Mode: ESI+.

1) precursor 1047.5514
DOMINANT (33-100%): m/z 129.0548 [C6H9O3+]; 85.0286 [C4H5O2+]; 71.0496 [C4H7O+]
INTERMEDIATE (8-33%): m/z 271.2050 [C19H27O+]; 253.1954 [C19H25+]; 157.1017 [C12H13+]; 127.0394 [C6H7O3+]; 109.0650 [C7H9O+]; 97.0289 [C5H5O2+]; 81.0705 [C6H9+]; 70.0658 [C4H8N+]; 69.0705 [C5H9+]; 57.0343 [C3H5O+]
MINOR (0-8%): m/z 848.4019; 493.3706; 456.0564 [C21H14NO11+]; 415.3240; 413.3091; 276.9773; 159.1169 [C12H15+]; 149.1326 [C11H17+]; 147.1174 [C11H15+]; 147.0662 [C6H11O4+]; 145.0508; 133.1010 [C10H13+]; 131.0857 [C10H11+]; 125.0964 [C8H13O+]; 115.0761 [C6H11O2+]; 109.1016 [C8H13+]; 91.8906; 91.8857; 86.0967 [C5H12N+]; 83.0496 [C5H7O+]; 75.0447 [C3H7O2+]; 70.8800; 69.0339 [C4H5O+]
Best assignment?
Best ion formula, uncertain: C50H83N2O21+. (p = 0.59). tR 7.0 min.

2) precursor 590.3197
DOMINANT (33-100%): m/z 263.1394 [C14H19N2O3+]; 201.1238 [C9H17N2O3+]; 70.0655 [C4H8N+]
INTERMEDIATE (8-33%): m/z 229.1187 [C10H17N2O4+]; 91.8865; 86.0966 [C5H12N+]; 84.0809 [C5H10N+]; 72.0811 [C4H10N+]
MINOR (0-8%): m/z 545.6718; 125.8680; 84.0444 [C4H6NO+]; 71.9029
What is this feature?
[M+H]+ of C29H43N5O8; a weak lead is CC(C)CC(N)C(=O)NC(C(=O)NC(Cc1ccccc1)C(=O)N1CCCC1C(=O)NC(CC(=O)O)C(=O)O)C(C)C or something close to it. (p = 0.51). tR 5.8 min.

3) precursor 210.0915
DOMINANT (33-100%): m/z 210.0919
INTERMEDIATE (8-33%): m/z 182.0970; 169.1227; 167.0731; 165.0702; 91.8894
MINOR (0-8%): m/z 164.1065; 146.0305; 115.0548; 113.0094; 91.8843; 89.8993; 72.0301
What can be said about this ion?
Composition C14H12NO+; not identified further. tR 6.8 min.

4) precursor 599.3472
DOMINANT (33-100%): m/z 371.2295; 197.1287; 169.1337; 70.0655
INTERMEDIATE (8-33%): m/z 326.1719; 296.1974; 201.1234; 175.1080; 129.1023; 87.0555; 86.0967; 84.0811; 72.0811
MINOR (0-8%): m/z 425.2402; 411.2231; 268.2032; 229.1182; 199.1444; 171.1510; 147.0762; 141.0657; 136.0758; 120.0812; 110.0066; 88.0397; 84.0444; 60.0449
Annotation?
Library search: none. No confident formula. By mass alone: 169.1337 C9H17N2O+, 141.0657 C6H9N2O2+, 129.1023 C6H13N2O+, 120.0812 C8H10N+, 87.0555 C3H7N2O+, 86.0967 C5H12N+, 84.0811 C5H10N+, 72.0811 C4H10N+, 70.0655 C4H8N+. Often a marker: 86.0967 (leucine or isoleucine immonium), 70.0655 (proline immonium); isomers are possible. tR 4.6 min.

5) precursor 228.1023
DOMINANT (33-100%): m/z 228.1023 [C14H14NO2+ precursor]; 182.0967 [C13H12N+ (loss of CH2O2)]; 163.9405
INTERMEDIATE (8-33%): m/z 186.9564; 128.9510
MINOR (0-8%): m/z 181.9509; 180.0811; 165.0702 [C13H9+ (loss of CH5NO2)]; 146.9617; 145.9299; 135.9454; 123.9458; 118.9428; 115.0545; 114.9718; 105.9350; 90.9478; 55.9350
Best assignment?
Best ion formula, uncertain: C14H14NO2+. Another ion of the same compound would help confirm this. (p = 0.87). tR 6.8 min.

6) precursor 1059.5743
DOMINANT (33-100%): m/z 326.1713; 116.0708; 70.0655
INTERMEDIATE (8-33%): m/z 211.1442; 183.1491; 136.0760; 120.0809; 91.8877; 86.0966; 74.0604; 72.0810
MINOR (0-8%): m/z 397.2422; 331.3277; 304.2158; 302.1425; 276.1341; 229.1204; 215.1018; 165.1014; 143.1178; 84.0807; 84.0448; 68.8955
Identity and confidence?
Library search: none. No confident formula. By mass alone: 136.0760 C8H10NO+, 120.0809 C8H10N+, 116.0708 C5H10NO2+, 86.0966 C5H12N+, 84.0448 C4H6NO+, 74.0604 C3H8NO+, 72.0810 C4H10N+, 70.0655 C4H8N+. Often a marker: 120.0809 (phenylalanine immonium), 86.0966 (leucine or isoleucine immonium), 70.0655 (proline immonium); isomers are possible. tR 6.6 min.

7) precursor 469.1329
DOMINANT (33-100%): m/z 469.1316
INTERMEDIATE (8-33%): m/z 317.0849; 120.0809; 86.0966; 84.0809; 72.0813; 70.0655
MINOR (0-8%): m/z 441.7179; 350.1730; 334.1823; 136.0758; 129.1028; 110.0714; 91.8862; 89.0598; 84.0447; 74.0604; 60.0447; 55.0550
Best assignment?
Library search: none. No confident formula. By mass alone: 136.0758 C8H10NO+, 129.1028 C6H13N2O+, 120.0809 C8H10N+, 110.0714 C5H8N3+, 89.0598 C4H9O2+, 86.0966 C5H12N+, 84.0809 C5H10N+, 84.0447 C4H6NO+, 74.0604 C3H8NO+, 72.0813 C4H10N+, 70.0655 C4H8N+, 60.0447 C2H6NO+, 55.0550 C4H7+. Often a marker: 136.0758 (tyrosine immonium), 120.0809 (phenylalanine immonium), 110.0714 (histidine immonium); isomers are possible. tR 4.4 min.

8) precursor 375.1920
DOMINANT (33-100%): m/z 375.1920 [C20H27N2O5+ precursor]; 315.1707 [C18H23N2O3+ (loss of C2H4O2)]; 84.0810 [C5H10N+]
INTERMEDIATE (8-33%): m/z 339.1706 [C20H23N2O3+ (loss of 2 H2O)]; 312.1599 [C19H22NO3+ (loss of CH5NO2)]; 297.1602 [C18H21N2O2+ (loss of C2H6O3)]; 294.1486 [C19H20NO2+ (loss of CH7NO3)]; 285.1594 [C17H21N2O2+ (loss of C3H6O3)]; 252.1385 [C17H18NO+]; 224.1435 [C16H18N+]; 210.0918 [C14H12NO+]; 186.0916 [C12H12NO+]; 168.0811 [C12H10N+]; 130.0865 [C6H12NO2+]; 86.0966 [C5H12N+]
MINOR (0-8%): m/z 357.1810 [C20H25N2O4+ (loss of H2O)]; 327.1701 [C19H23N2O3+ (loss of CH4O2)]; 311.1756; 295.1814; 278.1552 [C19H20NO+ (loss of CH7NO4)]; 276.1390 [C19H18NO+ (loss of CH9NO4)]; 273.1599 [C16H21N2O2+]; 270.1496 [C17H20NO2+]; 266.1543; 264.1387; 251.1540 [C17H19N2+]; 250.1226; 236.1435; 234.1288 [C17H16N+]; 222.1285 [C16H16N+]; 212.1075; 210.1277 [C15H16N+]; 182.0965; 158.0961 [C11H12N+]; 156.0807 [C11H10N+]; 70.0654
Identity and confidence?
Likely formula C20H26N2O5 ([M+H]+, ion C20H27N2O5+). (p = 0.89). tR 4.5 min.

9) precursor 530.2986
DOMINANT (33-100%): m/z 315.1960; 297.1857; 287.1996; 233.1548 [C15H21O2+]; 187.1126 [C13H15O+]; 161.0963 [C11H13O+]; 159.1167 [C12H15+]; 107.0857 [C8H11+]
INTERMEDIATE (8-33%): m/z 279.1751 [C20H23O+]; 269.1903 [C19H25O+]; 251.1793 [C19H23+]; 241.1586 [C17H21O+]; 215.1431 [C15H19O+]; 213.1641 [C16H21+]; 205.1233 [C13H17O2+]; 201.1281 [C14H17O+]; 197.1330 [C15H17+]; 187.1483 [C14H19+]; 175.1117 [C12H15O+]; 173.1326 [C13H17+]; 171.1167 [C13H15+]; 161.1330 [C12H17+]; 147.1167 [C11H15+]; 145.1015 [C11H13+]; 135.0804 [C9H11O+]; 133.1014 [C10H13+]; 131.0859 [C10H11+]; 121.1014 [C9H13+]; 121.0646 [C8H9O+]; 119.0857 [C9H11+]; 111.0808 [C7H11O+]; 109.1011 [C8H13+]; 105.0702 [C8H9+]; 95.0857 [C7H11+]; 93.0700 [C7H9+]; 81.0703 [C6H9+]
What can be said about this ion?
Best ion formula, uncertain: C26H44NO10+. (p = 0.65). tR 7.8 min.

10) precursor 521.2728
DOMINANT (33-100%): m/z 294.1449 [C14H20N3O4+]; 277.1189; 276.1347 [C14H18N3O3+]; 231.1125 [C13H15N2O2+]; 200.1396 [C9H18N3O2+]; 120.0810 [C8H10N+]; 101.0712 [C4H9N2O+]; 86.0966 [C5H12N+]; 84.0446 [C4H6NO+]; 70.0655 [C4H8N+]
INTERMEDIATE (8-33%): m/z 356.1931 [C15H26N5O5+]; 242.1508 [C11H20N3O3+]; 228.1342 [C10H18N3O3+]; 183.1134 [C9H15N2O2+]; 166.0861 [C9H12NO2+]; 155.1180 [C8H15N2O+]; 141.1027 [C7H13N2O+]; 129.1024 [C6H13N2O+]; 110.0715 [C5H8N3+]; 87.0554 [C3H7N2O+]; 84.0810 [C5H10N+]; 83.0607 [C4H7N2+]; 72.0813 [C4H10N+]; 60.0450 [C2H6NO+]
MINOR (0-8%): m/z 464.7676; 443.3295; 322.1406 [C15H20N3O5+]; 252.1356; 183.1490 [C10H19N2O+]; 173.1288 [C8H17N2O2+]; 136.0758 [C8H10NO+]; 116.0706 [C5H10NO2+]; 115.0502 [C4H7N2O2+]; 88.0396 [C3H6NO2+]
What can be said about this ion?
Best ion formula, uncertain: C24H37N6O7+. (p = 0.59). tR 4.5 min.
Chance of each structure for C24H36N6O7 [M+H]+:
0.06 CC(C)CC(NC(=O)C(N)CC(N)=O)C(=O)NC(CCC(N)=O)C(=O)NC(Cc1ccccc1)C(=O)O (in silico)
0.04 CC(C)CC(NC(=O)CNC(=O)CN)C(=O)NC(Cc1ccccc1)C(=O)NCC(=O)NC(C=O)CO
0.03 CCC(C)C(NC(=O)C(N)CC(N)=O)C(=O)NC(CCC(N)=O)C(=O)NC(Cc1ccccc1)C(=O)O (in silico)
0.87 not listed

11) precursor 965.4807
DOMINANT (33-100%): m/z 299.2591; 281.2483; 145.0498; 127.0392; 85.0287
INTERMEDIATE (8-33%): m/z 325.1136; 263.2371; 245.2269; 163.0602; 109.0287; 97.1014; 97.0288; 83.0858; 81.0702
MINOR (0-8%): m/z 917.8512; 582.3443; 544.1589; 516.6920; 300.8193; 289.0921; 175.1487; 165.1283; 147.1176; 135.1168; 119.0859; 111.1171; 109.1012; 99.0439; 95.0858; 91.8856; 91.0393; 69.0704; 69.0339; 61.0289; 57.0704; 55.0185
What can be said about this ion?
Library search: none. No confident formula. By mass alone: 145.0498 C6H9O4+, 127.0392 C6H7O3+, 119.0859 C9H11+, 111.1171 C8H15+, 109.1012 C8H13+, 109.0287 C6H5O2+, 97.1014 C7H13+, 97.0288 C5H5O2+, 95.0858 C7H11+, 91.0393 C3H7O3+, 85.0287 C4H5O2+, 83.0858 C6H11+, 81.0702 C6H9+, 69.0704 C5H9+, 69.0339 C4H5O+, 57.0704 C4H9+. tR 7.8 min.

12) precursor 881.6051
DOMINANT (33-100%): m/z 326.2443 [C17H32N3O3+]; 229.1551 [C11H21N2O3+]; 213.1600 [C11H21N2O2+]; 185.1651 [C10H21N2O+]; 116.0708 [C5H10NO2+]; 86.0967 [C5H12N+]
INTERMEDIATE (8-33%): m/z 441.3076; 72.0812 [C4H10N+]
MINOR (0-8%): m/z 281.2218 [C16H29N2O2+]; 229.1316; 213.1808; 129.1022; 91.8889; 70.0656 [C4H8N+]
Best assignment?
Best ion formula, uncertain: C44H81N8O10+. Another ion of the same compound would help confirm this. (p = 0.64). tR 5.0 min.

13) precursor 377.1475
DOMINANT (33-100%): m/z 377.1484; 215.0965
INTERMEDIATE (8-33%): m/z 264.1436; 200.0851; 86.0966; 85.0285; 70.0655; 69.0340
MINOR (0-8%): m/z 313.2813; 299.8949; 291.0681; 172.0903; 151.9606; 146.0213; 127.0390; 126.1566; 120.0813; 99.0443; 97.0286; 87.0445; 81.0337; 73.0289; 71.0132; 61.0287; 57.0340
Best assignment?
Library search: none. No confident formula. By mass alone: 127.0390 C6H7O3+, 120.0813 C8H10N+, 99.0443 C5H7O2+, 97.0286 C5H5O2+, 87.0445 C4H7O2+, 86.0966 C5H12N+, 85.0285 C4H5O2+, 81.0337 C5H5O+, 73.0289 C3H5O2+, 71.0132 C3H3O2+, 70.0655 C4H8N+, 69.0340 C4H5O+, 61.0287 C2H5O2+, 57.0340 C3H5O+. Often a marker: 86.0966 (leucine or isoleucine immonium), 70.0655 (proline immonium); isomers are possible. tR 4.9 min.

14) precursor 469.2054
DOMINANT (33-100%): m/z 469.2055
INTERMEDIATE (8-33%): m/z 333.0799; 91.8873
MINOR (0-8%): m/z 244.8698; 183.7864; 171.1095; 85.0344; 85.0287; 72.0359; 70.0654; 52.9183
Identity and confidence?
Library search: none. No confident formula. By mass alone: 85.0287 C4H5O2+, 70.0654 C4H8N+. Often a marker: 70.0654 (proline immonium); isomers are possible. tR 6.6 min.

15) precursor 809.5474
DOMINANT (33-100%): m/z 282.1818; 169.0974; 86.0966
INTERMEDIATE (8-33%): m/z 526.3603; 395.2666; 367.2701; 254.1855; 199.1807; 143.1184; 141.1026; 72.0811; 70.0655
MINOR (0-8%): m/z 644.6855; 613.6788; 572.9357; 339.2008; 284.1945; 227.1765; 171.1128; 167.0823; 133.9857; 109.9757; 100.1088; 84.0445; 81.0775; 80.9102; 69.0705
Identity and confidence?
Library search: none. No confident formula. By mass alone: 169.0974 C8H13N2O2+, 143.1184 C7H15N2O+, 141.1026 C7H13N2O+, 86.0966 C5H12N+, 72.0811 C4H10N+, 70.0655 C4H8N+. Often a marker: 86.0966 (leucine or isoleucine immonium), 70.0655 (proline immonium); isomers are possible. tR 7.1 min.

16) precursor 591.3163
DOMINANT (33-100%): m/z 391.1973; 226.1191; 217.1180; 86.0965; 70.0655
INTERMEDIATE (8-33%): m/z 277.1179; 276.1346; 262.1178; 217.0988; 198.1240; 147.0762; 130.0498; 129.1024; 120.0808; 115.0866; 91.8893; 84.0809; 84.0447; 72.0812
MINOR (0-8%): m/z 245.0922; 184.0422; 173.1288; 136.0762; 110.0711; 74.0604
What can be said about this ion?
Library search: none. No confident formula. By mass alone: 173.1288 C8H17N2O2+, 147.0762 C5H11N2O3+, 136.0762 C8H10NO+, 130.0498 C5H8NO3+, 129.1024 C6H13N2O+, 120.0808 C8H10N+, 115.0866 C5H11N2O+, 110.0711 C5H8N3+, 86.0965 C5H12N+, 84.0809 C5H10N+, 84.0447 C4H6NO+, 74.0604 C3H8NO+, 72.0812 C4H10N+, 70.0655 C4H8N+. Often a marker: 120.0808 (phenylalanine immonium), 86.0965 (leucine or isoleucine immonium), 84.0809 (lysine or pipecolate immonium); isomers are possible. tR 4.8 min.

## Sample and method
Mass spectrometer: Q Exactive
This injection: method: reverse phase C18, positive ESI, Q Exactive; extract: methanol-water 1:1; material: Fries
Dataset: Burger ingredients common human diet
Tags: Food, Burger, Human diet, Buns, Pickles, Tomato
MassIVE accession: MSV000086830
